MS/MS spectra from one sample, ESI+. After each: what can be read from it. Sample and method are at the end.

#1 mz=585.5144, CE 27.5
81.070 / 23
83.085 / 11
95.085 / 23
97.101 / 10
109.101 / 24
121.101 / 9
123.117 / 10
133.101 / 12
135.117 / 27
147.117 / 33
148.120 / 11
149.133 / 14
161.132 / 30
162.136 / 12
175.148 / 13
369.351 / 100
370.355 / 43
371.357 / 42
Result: Best ion formula, uncertain: C39H67O3+. The selected precursor is its M+2 isotope peak. Confidence 0.60.

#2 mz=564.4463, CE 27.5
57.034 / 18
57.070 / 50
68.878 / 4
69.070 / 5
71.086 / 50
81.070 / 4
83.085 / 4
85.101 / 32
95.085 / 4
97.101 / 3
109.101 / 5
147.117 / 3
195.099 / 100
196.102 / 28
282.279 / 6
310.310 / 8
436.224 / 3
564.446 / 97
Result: Fragments with one fitting formula: 109.101 C8H13+, 85.101 C6H13+, 71.086 C5H11+, 57.070 C4H9+, 57.034 C3H5O+.

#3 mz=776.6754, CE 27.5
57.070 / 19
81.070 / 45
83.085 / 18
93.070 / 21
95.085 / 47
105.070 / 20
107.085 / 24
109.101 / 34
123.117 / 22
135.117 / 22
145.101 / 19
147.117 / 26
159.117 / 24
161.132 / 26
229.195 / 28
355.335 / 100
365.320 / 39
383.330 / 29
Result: Best ion formula, uncertain: C48H90NO6+. Confidence 0.80.
Peaks: 383.330 = C27H43O+; 365.320 = C27H41+; 355.335 = C26H43+; 229.195 = C17H25+; 161.132 = C12H17+; 159.117 = C12H15+; 147.117 = C11H15+; 145.101 = C11H13+; 135.117 = C10H15+; 109.101 = C8H13+; 107.085 = C8H11+; 105.070 = C8H9+; 95.085 = C7H11+; 93.070 = C7H9+; 83.085 = C6H11+; 81.070 = C6H9+; 57.070 = C4H9+

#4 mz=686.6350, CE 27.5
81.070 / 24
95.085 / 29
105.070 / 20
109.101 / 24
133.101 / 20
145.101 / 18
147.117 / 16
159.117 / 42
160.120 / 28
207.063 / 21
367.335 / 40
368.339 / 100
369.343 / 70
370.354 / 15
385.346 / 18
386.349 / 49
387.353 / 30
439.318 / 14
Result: Fragments with one fitting formula: 159.117 C12H15+, 147.117 C11H15+, 145.101 C11H13+, 133.101 C10H13+, 109.101 C8H13+, 105.070 C8H9+, 95.085 C7H11+, 81.070 C6H9+.

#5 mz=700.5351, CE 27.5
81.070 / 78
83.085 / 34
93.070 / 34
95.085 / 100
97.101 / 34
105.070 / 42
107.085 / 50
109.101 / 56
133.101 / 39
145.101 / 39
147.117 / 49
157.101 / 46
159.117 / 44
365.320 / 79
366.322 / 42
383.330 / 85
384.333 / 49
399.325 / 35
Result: Fragments with one fitting formula: 159.117 C12H15+, 157.101 C12H13+, 147.117 C11H15+, 145.101 C11H13+, 133.101 C10H13+, 109.101 C8H13+, 107.085 C8H11+, 105.070 C8H9+, 97.101 C7H13+, 95.085 C7H11+, 93.070 C7H9+, 83.085 C6H11+, 81.070 C6H9+.

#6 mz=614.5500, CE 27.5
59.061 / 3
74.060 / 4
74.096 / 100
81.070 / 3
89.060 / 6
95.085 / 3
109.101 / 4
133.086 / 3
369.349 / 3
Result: Best ion formula, uncertain: C40H72NO3+. Confidence 0.54.

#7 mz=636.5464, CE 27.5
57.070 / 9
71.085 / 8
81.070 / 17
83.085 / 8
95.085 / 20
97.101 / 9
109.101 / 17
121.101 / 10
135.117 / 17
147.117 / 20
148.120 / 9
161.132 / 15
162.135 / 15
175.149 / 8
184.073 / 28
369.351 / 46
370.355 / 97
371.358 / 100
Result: Best ion formula, uncertain: C39H72NO5+. The selected precursor is its M+2 isotope peak.

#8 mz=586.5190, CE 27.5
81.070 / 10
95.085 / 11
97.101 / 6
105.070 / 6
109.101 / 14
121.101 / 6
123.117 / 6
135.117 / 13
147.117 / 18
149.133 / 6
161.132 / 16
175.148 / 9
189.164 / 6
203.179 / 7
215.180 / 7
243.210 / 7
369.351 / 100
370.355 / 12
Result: Tentatively CC(C)CCCC(C)C1CCC2C3CC=C4CC(OC(=O)CCCCCCCCC5CO5)CCC4(C)C3CCC12C or a related isomer (C38H64O3, [M+NH4]+). Likely class: Steroids and steroid derivatives. Confidence 0.52.
Peaks: 369.351 = C27H45+; 243.210 = C18H27+; 215.180 = C16H23+; 203.179 = C15H23+; 189.164 = C14H21+; 175.148 = C13H19+; 161.132 = C12H17+; 149.133 = C11H17+; 147.117 = C11H15+; 135.117 = C10H15+; 109.101 = C8H13+; 105.070 = C8H9+; 97.101 = C7H13+; 95.085 = C7H11+; 81.070 = C6H9+
Candidates for C38H64O3 [M+NH4]+, with the chance of each: CC(C)CCCC(C)C1CCC2C3CC=C4CC(OC(=O)CCCCCCCCC5CO5)CCC4(C)C3CCC12C, p=0.42; CC(=O)CCCCCCCCC(=O)OC1CCC2(C)C(=CCC3C2CCC2(C)C(C(C)CCCC(C)C)CCC32)C1 (in silico), p=0.03; other, p=0.55
